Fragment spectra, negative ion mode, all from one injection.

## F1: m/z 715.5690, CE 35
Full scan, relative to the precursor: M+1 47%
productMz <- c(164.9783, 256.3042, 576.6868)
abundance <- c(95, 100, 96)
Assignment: Composition C40H80N2O6P-; not identified further. Another ion of the same compound would help confirm this. Some main peaks are unassigned, so the spectrum may be mixed. Eluted at 7.5 min.

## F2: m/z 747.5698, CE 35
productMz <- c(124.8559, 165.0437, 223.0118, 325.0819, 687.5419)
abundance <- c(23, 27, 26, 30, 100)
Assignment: Ion formula probably C45H79O8-. This scan alone may not settle the call. Some main peaks are unassigned, so the spectrum may be mixed. The spectrum may be mixed. Eluted at 7.5 min.

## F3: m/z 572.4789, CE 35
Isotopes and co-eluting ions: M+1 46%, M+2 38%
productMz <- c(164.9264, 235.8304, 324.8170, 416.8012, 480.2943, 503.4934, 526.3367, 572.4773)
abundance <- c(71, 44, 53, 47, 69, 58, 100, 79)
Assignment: Ion formula probably C34H67ClNO3-. Another ion of the same compound would help confirm this. Some main peaks are unassigned, so the spectrum may be mixed. Eluted at 7.6 min.

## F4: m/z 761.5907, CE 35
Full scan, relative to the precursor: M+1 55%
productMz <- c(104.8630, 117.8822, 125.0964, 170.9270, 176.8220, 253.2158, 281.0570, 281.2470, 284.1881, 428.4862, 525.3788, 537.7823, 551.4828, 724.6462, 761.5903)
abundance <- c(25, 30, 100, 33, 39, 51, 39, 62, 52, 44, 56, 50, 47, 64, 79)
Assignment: Composition C46H81O8-; not identified further. This scan alone may not settle the call. Eluted at 7.5 min.

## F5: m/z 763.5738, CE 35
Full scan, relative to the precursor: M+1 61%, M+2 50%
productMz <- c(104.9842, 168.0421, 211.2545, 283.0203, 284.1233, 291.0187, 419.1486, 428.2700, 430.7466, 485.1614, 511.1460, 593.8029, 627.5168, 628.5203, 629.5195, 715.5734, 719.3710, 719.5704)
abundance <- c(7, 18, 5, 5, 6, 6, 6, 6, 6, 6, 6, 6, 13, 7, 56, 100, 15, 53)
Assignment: Ion formula probably C45H79O9-. Another ion of the same compound would help confirm this. Eluted at 7.5 min.

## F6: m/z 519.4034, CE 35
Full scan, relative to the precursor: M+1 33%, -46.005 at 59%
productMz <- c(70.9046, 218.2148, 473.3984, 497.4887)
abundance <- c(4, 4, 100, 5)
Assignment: Ion formula probably C32H55O5-. Confidence 0.58. Eluted at 7.6 min.
Peak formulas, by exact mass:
473.3984: C31H53O3- (loss of CH2O2)

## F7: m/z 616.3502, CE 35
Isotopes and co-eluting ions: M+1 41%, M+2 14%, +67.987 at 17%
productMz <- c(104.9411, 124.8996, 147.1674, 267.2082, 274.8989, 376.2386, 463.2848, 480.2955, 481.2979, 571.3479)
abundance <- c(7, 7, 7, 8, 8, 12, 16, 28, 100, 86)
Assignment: Formula candidates: C34H50NO9- 0.32. Eluted at 7.5 min.

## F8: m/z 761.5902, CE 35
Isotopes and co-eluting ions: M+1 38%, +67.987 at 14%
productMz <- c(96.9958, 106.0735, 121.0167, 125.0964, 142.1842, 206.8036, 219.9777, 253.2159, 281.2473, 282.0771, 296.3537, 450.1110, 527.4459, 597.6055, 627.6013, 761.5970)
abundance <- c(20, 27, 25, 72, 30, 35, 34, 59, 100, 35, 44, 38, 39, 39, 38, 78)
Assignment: Composition C46H81O8-; not identified further. This scan alone may not settle the call. Eluted at 7.6 min.

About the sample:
Sample origin: Homo sapiens
Mass spectrometer: Obitrap ID-X Tribrid
Sample: decomposition stage: Fresh; clinical group: deceased body donor; material: tibial bone; time: 2-10 days (fresh, pre-placement); method: HILIC, negative ESI, metabolomics
Dataset: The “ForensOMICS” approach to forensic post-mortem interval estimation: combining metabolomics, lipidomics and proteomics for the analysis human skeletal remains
